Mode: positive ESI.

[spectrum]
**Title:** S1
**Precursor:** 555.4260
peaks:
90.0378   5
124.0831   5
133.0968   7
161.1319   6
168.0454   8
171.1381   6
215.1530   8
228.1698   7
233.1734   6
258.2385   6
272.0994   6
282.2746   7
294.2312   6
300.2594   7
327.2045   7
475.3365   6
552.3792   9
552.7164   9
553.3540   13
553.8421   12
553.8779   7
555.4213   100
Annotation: Tentative composition C30H60NaO7+. A better scan would help confirm this. Retention time: 8.7 min.

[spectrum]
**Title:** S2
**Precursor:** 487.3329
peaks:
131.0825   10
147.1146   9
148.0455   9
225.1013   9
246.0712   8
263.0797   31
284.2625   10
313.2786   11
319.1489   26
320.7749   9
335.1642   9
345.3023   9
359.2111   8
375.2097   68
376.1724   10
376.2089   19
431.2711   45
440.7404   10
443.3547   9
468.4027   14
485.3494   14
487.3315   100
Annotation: Ion formula C30H48O3P+; adduct and structure open. A better scan would help confirm this. Retention time: 8.5 min.

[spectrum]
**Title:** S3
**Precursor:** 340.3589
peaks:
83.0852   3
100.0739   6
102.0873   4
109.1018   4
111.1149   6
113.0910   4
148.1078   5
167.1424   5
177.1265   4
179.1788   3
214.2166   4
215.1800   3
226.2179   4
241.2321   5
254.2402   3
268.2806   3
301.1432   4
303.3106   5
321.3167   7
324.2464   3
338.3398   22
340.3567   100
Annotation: Tentative composition C22H46NO+. A better scan would help confirm this. Retention time: 8.9 min.

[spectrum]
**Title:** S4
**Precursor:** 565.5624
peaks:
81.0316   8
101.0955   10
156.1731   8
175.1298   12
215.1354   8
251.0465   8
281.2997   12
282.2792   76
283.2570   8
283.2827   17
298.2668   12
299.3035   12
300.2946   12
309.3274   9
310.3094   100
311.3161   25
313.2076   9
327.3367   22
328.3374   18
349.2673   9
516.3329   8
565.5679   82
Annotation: Tentatively N-[2-(hexadecanoylamino)ethyl]octadecanamide, CCCCCCCCCCCCCCCCCC(=O)NCCNC(=O)CCCCCCCCCCCCCCC or a related isomer (C36H72N2O2, [M+H]+). A better scan would help confirm this. Confidence 0.69. Retention time: 8.9 min.
Structure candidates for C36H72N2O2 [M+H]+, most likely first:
N-[2-(hexadecanoylamino)ethyl]octadecanamide, CCCCCCCCCCCCCCCCCC(=O)NCCNC(=O)CCCCCCCCCCCCCCC 0.69
none of these 0.31
Annotated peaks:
565.5679 C36H73N2O2+ (precursor)
327.3367 C20H43N2O+
310.3094 C20H40NO+
299.3035 C18H39N2O+
282.2792 C18H36NO+
156.1731 C10H22N+
101.0955 C6H13O+

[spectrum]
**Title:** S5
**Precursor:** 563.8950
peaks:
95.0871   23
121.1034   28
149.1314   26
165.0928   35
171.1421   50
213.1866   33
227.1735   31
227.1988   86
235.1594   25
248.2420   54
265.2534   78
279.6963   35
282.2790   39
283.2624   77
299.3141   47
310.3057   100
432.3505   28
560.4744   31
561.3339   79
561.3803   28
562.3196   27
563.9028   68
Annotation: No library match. No formula scored well. By mass alone: 149.1314 C11H17+. Retention time: 8.6 min.

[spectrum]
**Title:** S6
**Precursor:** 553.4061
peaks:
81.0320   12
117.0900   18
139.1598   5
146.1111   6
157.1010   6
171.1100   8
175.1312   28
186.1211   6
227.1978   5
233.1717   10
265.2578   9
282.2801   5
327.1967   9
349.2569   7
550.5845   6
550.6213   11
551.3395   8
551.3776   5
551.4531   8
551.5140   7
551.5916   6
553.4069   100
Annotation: Tentative composition C30H58NaO7+. This ion alone may not settle the call. Retention time: 8.8 min.

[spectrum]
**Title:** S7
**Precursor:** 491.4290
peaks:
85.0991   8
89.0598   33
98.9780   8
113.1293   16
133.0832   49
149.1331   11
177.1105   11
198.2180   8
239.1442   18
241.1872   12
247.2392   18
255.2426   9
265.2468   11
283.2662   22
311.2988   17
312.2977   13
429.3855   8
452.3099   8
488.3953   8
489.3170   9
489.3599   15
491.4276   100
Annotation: C28H59O6+; most likely C28H58O6 as [M+H]+. No structure assigned. Retention time: 8.5 min.

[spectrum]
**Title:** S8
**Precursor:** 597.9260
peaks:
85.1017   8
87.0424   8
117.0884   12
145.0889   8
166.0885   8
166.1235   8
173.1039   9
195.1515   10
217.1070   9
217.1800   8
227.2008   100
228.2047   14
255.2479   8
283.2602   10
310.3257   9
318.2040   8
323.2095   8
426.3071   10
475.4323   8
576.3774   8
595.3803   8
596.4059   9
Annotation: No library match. No formula scored well. By mass alone: 85.1017 C6H13+. Retention time: 8.5 min.

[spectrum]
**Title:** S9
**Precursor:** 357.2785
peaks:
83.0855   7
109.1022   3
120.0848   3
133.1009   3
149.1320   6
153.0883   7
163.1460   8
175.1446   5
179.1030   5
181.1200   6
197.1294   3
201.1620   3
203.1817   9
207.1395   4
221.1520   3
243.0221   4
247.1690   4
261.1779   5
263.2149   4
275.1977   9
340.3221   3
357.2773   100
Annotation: Tentative composition C24H37O2+. Retention time: 8.9 min.

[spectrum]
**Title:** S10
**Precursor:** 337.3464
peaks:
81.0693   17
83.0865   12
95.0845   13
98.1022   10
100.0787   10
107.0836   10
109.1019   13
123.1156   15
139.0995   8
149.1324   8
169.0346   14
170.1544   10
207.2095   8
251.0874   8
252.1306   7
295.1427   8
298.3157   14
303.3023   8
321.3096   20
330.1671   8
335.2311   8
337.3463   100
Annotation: C23H45O+; most likely C23H44O as [M+H]+. No structure assigned. Retention time: 8.6 min.

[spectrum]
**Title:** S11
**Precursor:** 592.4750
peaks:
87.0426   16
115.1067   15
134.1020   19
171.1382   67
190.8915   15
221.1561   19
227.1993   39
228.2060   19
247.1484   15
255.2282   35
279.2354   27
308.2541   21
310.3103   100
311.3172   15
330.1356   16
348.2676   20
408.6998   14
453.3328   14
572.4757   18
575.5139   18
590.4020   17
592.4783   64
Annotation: Tentative composition C32H66NO8+. A better scan would help confirm this. Retention time: 8.7 min.

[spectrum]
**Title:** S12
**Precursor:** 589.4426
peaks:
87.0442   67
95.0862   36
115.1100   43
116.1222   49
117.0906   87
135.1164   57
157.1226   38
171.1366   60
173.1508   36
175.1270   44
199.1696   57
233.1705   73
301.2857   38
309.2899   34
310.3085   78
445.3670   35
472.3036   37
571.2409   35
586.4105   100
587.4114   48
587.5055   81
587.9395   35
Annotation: Tentative composition C36H61O6+. A better scan would help confirm this. Retention time: 8.6 min.

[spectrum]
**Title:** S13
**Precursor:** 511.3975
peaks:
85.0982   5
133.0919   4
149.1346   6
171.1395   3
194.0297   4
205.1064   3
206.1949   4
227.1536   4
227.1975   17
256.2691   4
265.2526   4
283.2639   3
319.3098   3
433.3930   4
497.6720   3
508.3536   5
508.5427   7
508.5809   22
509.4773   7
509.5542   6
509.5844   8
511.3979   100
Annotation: Tentative composition C28H56NaO6+. A better scan would help confirm this. Retention time: 8.7 min.

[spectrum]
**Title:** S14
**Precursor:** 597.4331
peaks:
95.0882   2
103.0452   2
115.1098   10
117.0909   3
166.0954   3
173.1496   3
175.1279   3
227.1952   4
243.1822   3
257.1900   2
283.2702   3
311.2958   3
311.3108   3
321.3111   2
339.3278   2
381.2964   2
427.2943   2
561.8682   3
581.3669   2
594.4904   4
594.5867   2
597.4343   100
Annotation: Tentative composition C32H62NaO8+. This ion alone may not settle the call. Retention time: 8.7 min.

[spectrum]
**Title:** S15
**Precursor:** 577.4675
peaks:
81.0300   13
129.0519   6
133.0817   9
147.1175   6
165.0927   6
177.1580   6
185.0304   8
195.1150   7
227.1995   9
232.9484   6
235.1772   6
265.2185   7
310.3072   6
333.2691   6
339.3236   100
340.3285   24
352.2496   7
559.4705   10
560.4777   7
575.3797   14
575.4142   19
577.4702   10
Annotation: Tentative composition C32H65O8+. A better scan would help confirm this. Confidence 0.81. Retention time: 8.6 min.
Structure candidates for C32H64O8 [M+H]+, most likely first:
CCCCCCCCCCCCCCCCCC(=O)OCCCCOCCOCCOCCOCCOCCO 0.10
CCCCCCCCC=CCCCCCCCCOCCOCCOCCOCCOCCOCCOCCO 0.03
none of these 0.87
Annotated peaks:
577.4702 C32H65O8+ (precursor)
339.3236 C22H43O2+
227.1995 C14H27O2+
195.1150 C15H15+

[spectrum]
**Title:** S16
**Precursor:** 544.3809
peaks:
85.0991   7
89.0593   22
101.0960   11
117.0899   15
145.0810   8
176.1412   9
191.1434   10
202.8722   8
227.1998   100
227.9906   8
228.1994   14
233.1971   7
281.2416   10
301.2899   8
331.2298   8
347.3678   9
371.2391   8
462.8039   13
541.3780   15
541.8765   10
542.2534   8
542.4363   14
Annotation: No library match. No formula scored well. By mass alone: 101.0960 C6H13O+, 89.0593 C4H9O2+. Possible markers: 89.0593 (polyethylene glycol unit). Retention time: 8.6 min.

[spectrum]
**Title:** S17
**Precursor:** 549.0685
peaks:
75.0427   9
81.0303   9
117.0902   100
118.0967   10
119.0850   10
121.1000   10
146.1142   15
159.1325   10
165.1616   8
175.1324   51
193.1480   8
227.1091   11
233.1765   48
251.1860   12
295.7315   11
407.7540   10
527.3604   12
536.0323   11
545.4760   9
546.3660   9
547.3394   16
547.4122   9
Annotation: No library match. No formula scored well. By mass alone: 121.1000 C9H13+, 119.0850 C9H11+, 118.0967 C4H12N3O+, 75.0427 C3H7O2+. Retention time: 8.8 min.

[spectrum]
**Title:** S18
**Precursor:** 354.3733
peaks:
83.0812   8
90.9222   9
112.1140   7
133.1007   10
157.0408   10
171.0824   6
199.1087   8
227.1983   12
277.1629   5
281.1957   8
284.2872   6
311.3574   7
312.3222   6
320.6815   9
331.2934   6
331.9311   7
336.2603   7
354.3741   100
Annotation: Ion formula C23H48NO+; adduct and structure open. A better scan would help confirm this. Retention time: 8.7 min.

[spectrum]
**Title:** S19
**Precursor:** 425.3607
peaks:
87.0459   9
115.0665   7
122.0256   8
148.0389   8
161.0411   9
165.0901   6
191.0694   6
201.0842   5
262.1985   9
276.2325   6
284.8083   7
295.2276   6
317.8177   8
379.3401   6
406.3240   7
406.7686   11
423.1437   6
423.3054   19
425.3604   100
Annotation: Tentative composition C26H49O4+. A better scan would help confirm this. Retention time: 8.6 min.

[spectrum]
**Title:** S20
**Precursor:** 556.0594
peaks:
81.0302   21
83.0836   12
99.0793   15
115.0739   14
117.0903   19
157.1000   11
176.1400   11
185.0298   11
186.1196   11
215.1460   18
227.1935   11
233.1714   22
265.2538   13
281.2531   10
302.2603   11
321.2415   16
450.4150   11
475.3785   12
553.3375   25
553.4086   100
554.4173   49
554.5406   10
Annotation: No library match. No formula scored well. By mass alone: 157.1000 C12H13+. Retention time: 8.7 min.

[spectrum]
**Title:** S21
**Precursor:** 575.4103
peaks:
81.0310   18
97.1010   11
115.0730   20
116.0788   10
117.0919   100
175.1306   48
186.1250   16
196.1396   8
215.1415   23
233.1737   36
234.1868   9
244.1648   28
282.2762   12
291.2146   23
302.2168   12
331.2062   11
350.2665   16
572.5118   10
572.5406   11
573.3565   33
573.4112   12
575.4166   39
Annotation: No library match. No formula scored well. By mass alone: 97.1010 C7H13+. Retention time: 9.0 min.

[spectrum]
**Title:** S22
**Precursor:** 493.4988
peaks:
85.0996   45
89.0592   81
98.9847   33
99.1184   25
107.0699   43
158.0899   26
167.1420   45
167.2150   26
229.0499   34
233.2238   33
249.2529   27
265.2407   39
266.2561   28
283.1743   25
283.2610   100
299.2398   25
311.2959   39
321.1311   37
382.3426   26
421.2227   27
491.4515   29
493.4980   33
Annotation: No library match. No formula scored well. By mass alone: 107.0699 C4H11O3+, 89.0592 C4H9O2+. Possible markers: 89.0592 (polyethylene glycol unit). Retention time: 8.5 min.

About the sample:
Species: Homo sapiens
Acquired on: maXis
Study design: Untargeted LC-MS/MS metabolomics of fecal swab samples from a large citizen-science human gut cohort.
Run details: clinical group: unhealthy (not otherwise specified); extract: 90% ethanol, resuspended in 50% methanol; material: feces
Dataset: AmericanGut3K dataset
Accession: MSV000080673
